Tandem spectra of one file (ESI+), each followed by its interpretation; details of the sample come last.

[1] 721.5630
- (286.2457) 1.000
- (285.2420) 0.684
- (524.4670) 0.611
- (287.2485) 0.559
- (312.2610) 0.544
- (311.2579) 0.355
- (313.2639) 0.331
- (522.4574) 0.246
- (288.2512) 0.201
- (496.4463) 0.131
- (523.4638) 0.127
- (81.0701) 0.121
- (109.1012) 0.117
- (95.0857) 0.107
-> By mass alone: 109.1012 C8H13+, 95.0857 C7H11+, 81.0701 C6H9+. Elutes at 11.3 min.

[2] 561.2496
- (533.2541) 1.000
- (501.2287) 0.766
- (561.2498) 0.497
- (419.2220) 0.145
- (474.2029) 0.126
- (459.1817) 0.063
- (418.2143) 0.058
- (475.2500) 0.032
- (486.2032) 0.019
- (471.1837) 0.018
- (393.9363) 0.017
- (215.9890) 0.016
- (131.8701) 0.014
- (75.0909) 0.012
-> Ion formula probably C34H33N4O4+. (p = 0.80). Elutes at 12.0 min.
Assigned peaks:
  459.1817 C29H23N4O2+
  474.2029 C30H26N4O2+•
  501.2287 C32H29N4O2+ loss of C2H4O2
  533.2541 C33H33N4O3+ loss of CO
  561.2498 C34H33N4O4+ precursor
Chance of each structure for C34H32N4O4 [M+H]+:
  C=CC1=C(C)c2cc3[nH]c(cc4nc(cc5[nH]c(cc1n2)c(C)c5C=C)C(C)=C4CCC(=O)O)c(C=CC(=O)O)c3C 10%
  other 90%

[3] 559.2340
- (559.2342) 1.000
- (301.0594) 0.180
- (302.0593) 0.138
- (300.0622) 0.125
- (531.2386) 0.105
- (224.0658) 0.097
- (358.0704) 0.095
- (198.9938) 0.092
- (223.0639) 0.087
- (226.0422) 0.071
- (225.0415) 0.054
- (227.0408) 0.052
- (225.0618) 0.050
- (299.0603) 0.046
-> Losses from the precursor: CO to 531.2386. Elutes at 11.6 min.

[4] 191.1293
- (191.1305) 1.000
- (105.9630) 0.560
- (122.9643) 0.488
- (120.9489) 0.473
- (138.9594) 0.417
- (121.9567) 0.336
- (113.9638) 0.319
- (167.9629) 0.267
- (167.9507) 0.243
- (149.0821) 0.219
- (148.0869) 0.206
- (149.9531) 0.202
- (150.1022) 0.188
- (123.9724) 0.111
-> Ion formula probably C10H15N4+. The call may need more than this one scan. Some main peaks are unassigned, so the spectrum may be mixed. Elutes at 13.1 min.

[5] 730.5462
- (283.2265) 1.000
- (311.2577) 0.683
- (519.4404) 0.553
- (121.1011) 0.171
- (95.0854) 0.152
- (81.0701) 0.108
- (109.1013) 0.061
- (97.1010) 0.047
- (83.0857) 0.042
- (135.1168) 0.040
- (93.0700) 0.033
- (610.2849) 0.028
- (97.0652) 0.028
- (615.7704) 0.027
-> Candidate ion formulas, none certain: C40H76NO10+ (score 0.82, explains 91%). If C40H76NO10+: assigned ions: 519.4404 C33H59O4+, 311.2577 C19H35O3+, 283.2265 C17H31O3+, 121.1011 C9H13+, 109.1013 C8H13+, 97.1010 C7H13+, 95.0854 C7H11+, 83.0857 C6H11+, 81.0701 C6H9+. Elutes at 12.6 min.

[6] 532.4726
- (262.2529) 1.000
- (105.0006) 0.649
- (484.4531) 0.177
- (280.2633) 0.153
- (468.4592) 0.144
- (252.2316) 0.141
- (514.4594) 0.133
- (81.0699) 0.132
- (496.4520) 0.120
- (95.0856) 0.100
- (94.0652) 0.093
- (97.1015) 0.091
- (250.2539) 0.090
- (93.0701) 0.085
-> A weak lead: Cer 34:4;O2, C34H61NO3, [M+H]+. (p = 0.55). Elutes at 11.2 min.
Assigned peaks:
  81.0699 C6H9+
  93.0701 C7H9+
  94.0652 C6H8N+
  95.0856 C7H11+
  97.1015 C7H13+
  250.2539 C17H32N+
  252.2316 C16H30NO+
  262.2529 C18H32N+
  280.2633 C18H34NO+
  484.4531 C33H58NO+ loss of CH4O2
  496.4520 C34H58NO+ loss of 2 H2O
  514.4594 C34H60NO2+ loss of H2O

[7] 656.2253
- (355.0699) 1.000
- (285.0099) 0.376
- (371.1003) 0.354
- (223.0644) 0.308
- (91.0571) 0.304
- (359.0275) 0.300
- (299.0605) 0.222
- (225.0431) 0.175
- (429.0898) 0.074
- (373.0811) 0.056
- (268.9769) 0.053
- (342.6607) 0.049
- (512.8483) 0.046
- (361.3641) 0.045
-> Reads as siloxane background ion. (p = 0.95). Elutes at 11.5 min.

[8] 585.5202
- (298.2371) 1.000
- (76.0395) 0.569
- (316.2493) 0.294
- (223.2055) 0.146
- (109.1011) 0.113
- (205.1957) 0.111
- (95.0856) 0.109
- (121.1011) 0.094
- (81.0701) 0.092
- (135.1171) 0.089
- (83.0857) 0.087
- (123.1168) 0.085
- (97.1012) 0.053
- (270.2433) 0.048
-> Candidate ion formulas, none certain: C34H69N2O5+ (score 0.75, explains 97%). If C34H69N2O5+: fragment formulas: 316.2493 C17H34NO4+, 298.2371 C17H32NO3+, 270.2433 C16H32NO2+, 223.2055 C15H27O+, 205.1957 C15H25+, 135.1171 C10H15+, 123.1168 C9H15+, 121.1011 C9H13+, 109.1011 C8H13+, 97.1012 C7H13+, 95.0856 C7H11+, 83.0857 C6H11+, 81.0701 C6H9+, 76.0395 C2H6NO2+. Elutes at 11.7 min.

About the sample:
Source given for the study: environmental samples
Mass spectrometer: Q Exactive
Method: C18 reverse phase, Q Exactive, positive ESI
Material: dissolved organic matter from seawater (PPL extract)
Extract: solid phase extraction (PPL), methanol
Project: Lab ETNP 2017 and 2018
